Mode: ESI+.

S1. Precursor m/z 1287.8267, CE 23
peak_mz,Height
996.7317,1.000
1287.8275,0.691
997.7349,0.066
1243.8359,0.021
[M+Na]+ of C65H120N2O21; a weak lead is GM3 d20:1/22:0, CCCCCCCCCCCCCCCC=CC(O)C(COC1OC(CO)C(OC2OC(CO)C(O)C(OC3(C(=O)O)CC(O)C(NC(C)=O)C(C(O)C(O)CO)O3)C2O)C(O)C1O)NC(=O)CCCCCCCCCCCCCCCCCCCCC or something close to it. (p = 0.51). It comes off at 7.5 min.
Possible structures for C65H120N2O21 [M+Na]+ (probability): GM3 d18:1/24:0, CCCCCCCCCCCCCC=CC(O)C(COC1OC(CO)C(OC2OC(CO)C(O)C(OC3(C(=O)O)CC(O)C(NC(C)=O)C(C(O)C(O)CO)O3)C2O)C(O)C1O)NC(=O)CCCCCCCCCCCCCCCCCCCCCCC, p=0.14; CCCCCCCCCCCCCCCCCCCCCC=CC(O)C(COC1OC(CO)C(OC2OC(CO)C(O)C(OC3(C(=O)O)CC(O)C(NC(C)=O)C(C(O)C(O)CO)O3)C2O)C(O)C1O)NC(=O)CCCCCCCCCCCCCCC, p=0.05; CCCCCCCCCCCCCCCCCCCC=CC(O)C(COC1OC(CO)C(OC2OC(CO)C(O)C(OC3(C(=O)O)CC(O)C(NC(C)=O)C(C(O)C(O)CO)O3)C2O)C(O)C1O)NC(=O)CCCCCCCCCCCCCCCCC, p=0.04; GM3 d20:1/22:0, CCCCCCCCCCCCCCCC=CC(O)C(COC1OC(CO)C(OC2OC(CO)C(O)C(OC3(C(=O)O)CC(O)C(NC(C)=O)C(C(O)C(O)CO)O3)C2O)C(O)C1O)NC(=O)CCCCCCCCCCCCCCCCCCCCC, p=0.03; not listed, p=0.74

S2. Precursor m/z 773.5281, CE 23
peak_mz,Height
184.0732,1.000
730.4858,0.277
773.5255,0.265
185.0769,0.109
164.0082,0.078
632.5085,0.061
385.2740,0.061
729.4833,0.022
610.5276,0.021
Ion formula probably C43H76NNaO7P+. Likely class: Glycerophospholipids. The selected precursor is its M+1 isotope peak. (p = 0.77) The spectrum may be mixed. It comes off at 7.5 min.

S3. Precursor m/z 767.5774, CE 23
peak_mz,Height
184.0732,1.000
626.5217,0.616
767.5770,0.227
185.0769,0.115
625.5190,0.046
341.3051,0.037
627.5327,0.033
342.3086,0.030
Composition C44H81NO7P+; not identified further. The selected precursor is its M+1 isotope peak. (p = 0.98) The spectrum may be mixed. It comes off at 7.4 min.

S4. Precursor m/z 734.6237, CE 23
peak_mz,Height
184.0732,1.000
[M+H]+ of SM 36:0;O2, C41H85N2O6P. The selected precursor is its M+1 isotope peak. (p = 0.93) The spectrum may be mixed. It comes off at 7.4 min.

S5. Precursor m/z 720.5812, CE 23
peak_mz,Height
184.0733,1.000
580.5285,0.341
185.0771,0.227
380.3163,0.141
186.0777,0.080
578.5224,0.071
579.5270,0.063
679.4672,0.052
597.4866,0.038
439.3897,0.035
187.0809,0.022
A weak lead: PC O-32:1, C40H80NO7P, [M+H]+. The selected precursor is its M+2 isotope peak. (p = 0.54). It comes off at 7.4 min.

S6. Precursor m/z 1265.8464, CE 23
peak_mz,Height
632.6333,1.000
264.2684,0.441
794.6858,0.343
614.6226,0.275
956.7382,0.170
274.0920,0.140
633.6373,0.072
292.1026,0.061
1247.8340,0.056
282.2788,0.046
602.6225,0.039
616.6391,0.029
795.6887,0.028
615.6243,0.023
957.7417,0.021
Composition C65H121N2O21+; not identified further. Much of the strong signal is not assigned to this ion. It comes off at 7.5 min.

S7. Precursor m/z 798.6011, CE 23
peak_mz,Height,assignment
184.0732,1.000,C5H15NO4P+
739.4670,0.250,
798.6025,0.161,C45H85NO8P+ (precursor)
162.9557,0.060,
86.0963,0.029,
Ion formula probably C45H85NO8P+. (p = 0.89). It comes off at 7.5 min.

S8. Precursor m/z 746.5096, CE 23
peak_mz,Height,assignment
184.0732,1.000,
703.4669,0.218,C39H69NaO7P+ (loss of C2H5N)
746.5063,0.172,C41H74NNaO7P+ (precursor)
164.0083,0.059,C2H8NNaO4P+
605.4894,0.042,C39H66NaO3+
Ion formula probably C41H74NNaO7P+. (p = 0.84) The spectrum may be mixed. It comes off at 7.4 min.

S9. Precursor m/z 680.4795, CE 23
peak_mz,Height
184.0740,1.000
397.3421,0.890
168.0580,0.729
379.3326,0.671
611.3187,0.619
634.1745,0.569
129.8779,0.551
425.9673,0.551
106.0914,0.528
Composition C42H67NO4P+; not identified further. This ion alone may not settle the call. It comes off at 7.5 min.

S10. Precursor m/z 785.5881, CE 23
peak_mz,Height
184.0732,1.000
Likely the lipid PC 36:3 (C44H82NO8P, [M+H]+). The selected precursor is its M+1 isotope peak. (p = 0.81). It comes off at 7.5 min.

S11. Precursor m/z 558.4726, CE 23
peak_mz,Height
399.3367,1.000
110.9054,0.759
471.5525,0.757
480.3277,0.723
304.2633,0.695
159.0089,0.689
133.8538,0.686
Composition C32H64NO6+; not identified further. This scan alone may not settle the call. Much of the strong signal is not assigned to this ion. It comes off at 7.5 min.

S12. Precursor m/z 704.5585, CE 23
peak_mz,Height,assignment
184.0732,1.000,C5H15NO4P+
704.5601,0.150,C39H79NO7P+ (precursor)
185.0769,0.029,
Likely the lipid PC O-31:1 (C39H78NO7P, [M+H]+). (p = 0.72). It comes off at 7.4 min.

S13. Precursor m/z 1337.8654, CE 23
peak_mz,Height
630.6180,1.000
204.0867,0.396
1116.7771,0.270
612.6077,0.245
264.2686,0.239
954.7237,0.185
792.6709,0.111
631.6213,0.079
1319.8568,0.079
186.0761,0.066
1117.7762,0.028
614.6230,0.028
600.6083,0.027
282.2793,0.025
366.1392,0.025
Composition C68H125N2O23+; not identified further. Much of the strong signal is not assigned to this ion. It comes off at 7.5 min.

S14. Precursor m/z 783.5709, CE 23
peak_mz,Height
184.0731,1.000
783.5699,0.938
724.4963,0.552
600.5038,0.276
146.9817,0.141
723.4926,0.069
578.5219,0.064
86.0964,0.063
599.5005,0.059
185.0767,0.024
Ion formula probably C42H82NNaO8P+. Likely class: Glycerophospholipids. The selected precursor is its M+1 isotope peak. (p = 0.84). It comes off at 7.4 min.

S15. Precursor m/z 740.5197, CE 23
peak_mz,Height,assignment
740.5188,1.000,C39H76NNaO8P+ (precursor)
164.0082,0.573,C2H8NNaO4P+
697.4771,0.538,C37H71NaO8P+ (loss of C2H5N)
599.5005,0.404,C37H68NaO4+
577.5186,0.175,C37H69O4+
120.9660,0.077,
681.4823,0.041,C37H71NaO7P+ (loss of C2H5NO)
617.5116,0.020,
698.4812,0.017,
441.2375,0.016,
184.0732,0.016,
145.9975,0.014,
600.5024,0.014,
Likely the lipid PE 34:1 (C39H76NO8P, [M+Na]+). This ion alone may not settle the call. (p = 0.88). It comes off at 7.5 min.

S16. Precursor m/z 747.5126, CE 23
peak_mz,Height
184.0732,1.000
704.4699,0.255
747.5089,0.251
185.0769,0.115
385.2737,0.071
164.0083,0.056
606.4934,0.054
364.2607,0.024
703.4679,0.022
Ion formula probably C41H74NNaO7P+. The selected precursor is its M+1 isotope peak. (p = 0.82) The spectrum may be mixed. It comes off at 7.4 min.

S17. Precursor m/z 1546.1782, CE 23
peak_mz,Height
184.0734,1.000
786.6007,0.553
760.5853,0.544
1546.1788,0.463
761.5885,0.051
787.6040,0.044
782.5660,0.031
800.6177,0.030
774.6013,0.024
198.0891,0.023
Ion formula probably C84H168N2NaO16P2+. This ion alone may not settle the call. It comes off at 7.5 min.

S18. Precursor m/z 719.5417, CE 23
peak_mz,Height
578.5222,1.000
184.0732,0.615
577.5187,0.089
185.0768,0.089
Composition C39H77NO8P+; not identified further. The selected precursor is its M+1 isotope peak. It comes off at 7.4 min.

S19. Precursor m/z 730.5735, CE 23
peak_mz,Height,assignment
184.0732,1.000,C5H15NO4P+
730.5762,0.162,C41H81NO7P+ (precursor)
589.5181,0.036,
Ion formula probably C41H81NO7P+. It comes off at 7.5 min.

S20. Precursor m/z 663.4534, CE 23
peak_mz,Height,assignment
607.3904,1.000,C38H56O4P+ (loss of C4H8)
551.3279,0.799,C34H48O4P+
663.4532,0.388,C42H64O4P+ (precursor)
495.2657,0.230,C30H40O4P+
608.3947,0.045,
552.3312,0.030,
[M+H]+ of C42H63O4P, probably Tris(2,4-di-tert-butylphenyl)phosphate, CC(C)(C)c1ccc(OP(=O)(Oc2ccc(C(C)(C)C)cc2C(C)(C)C)Oc2ccc(C(C)(C)C)cc2C(C)(C)C)c(C(C)(C)C)c1. (p = 0.78). It comes off at 7.5 min.
Possible structures for C42H63O4P [M+H]+ (probability): Tris(2,4-di-tert-butylphenyl)phosphate, CC(C)(C)c1ccc(OP(=O)(Oc2ccc(C(C)(C)C)cc2C(C)(C)C)Oc2ccc(C(C)(C)C)cc2C(C)(C)C)c(C(C)(C)C)c1, p=0.78; not listed, p=0.22

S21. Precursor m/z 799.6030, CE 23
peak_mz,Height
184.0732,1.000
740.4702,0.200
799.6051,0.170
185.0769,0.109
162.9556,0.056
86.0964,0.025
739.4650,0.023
Ion formula probably C45H85NO8P+. It comes off at 7.5 min.

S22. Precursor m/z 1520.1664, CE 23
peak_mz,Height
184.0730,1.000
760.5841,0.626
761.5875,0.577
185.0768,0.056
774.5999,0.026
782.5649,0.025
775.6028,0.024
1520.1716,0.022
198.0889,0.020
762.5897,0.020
Composition C84H165N2O16P2+; not identified further. This ion alone may not settle the call. Much of the strong signal is not assigned to this ion. It comes off at 7.4 min.

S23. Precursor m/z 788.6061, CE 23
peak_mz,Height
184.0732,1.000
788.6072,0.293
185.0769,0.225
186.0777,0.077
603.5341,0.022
Composition C44H85NO8P+; not identified further. The selected precursor is its M+2 isotope peak. (p = 0.93). It comes off at 7.5 min.

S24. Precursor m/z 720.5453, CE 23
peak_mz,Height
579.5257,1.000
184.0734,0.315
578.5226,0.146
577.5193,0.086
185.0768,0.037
Composition C39H77NO8P+; not identified further. The selected precursor is its M+2 isotope peak. (p = 0.95). It comes off at 7.5 min.

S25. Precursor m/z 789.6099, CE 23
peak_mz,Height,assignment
184.0733,1.000,C5H15NO4P+
789.6099,0.348,C43H86N2O8P+ (precursor)
185.0770,0.313,
186.0777,0.223,
605.5503,0.138,C39H73O4+
604.5391,0.024,
187.0812,0.022,
Ion formula probably C43H86N2O8P+. It comes off at 7.5 min.

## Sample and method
Organism: Homo sapiens
Mass spectrometer: Thermo Orbitrap Exploris 240
Sample: material: cultured fibroblast cells; treatment: HCMV infection (TB40/E-GFP); time: 48 hours post infection; strain: HFF-hTERT fibroblasts; sample source: Primary human fibroblast cells (HFF); chromatography: Reversed phase; Phenomenex Kinetex C18 (100 x 2.1mm,2.6um)
Study: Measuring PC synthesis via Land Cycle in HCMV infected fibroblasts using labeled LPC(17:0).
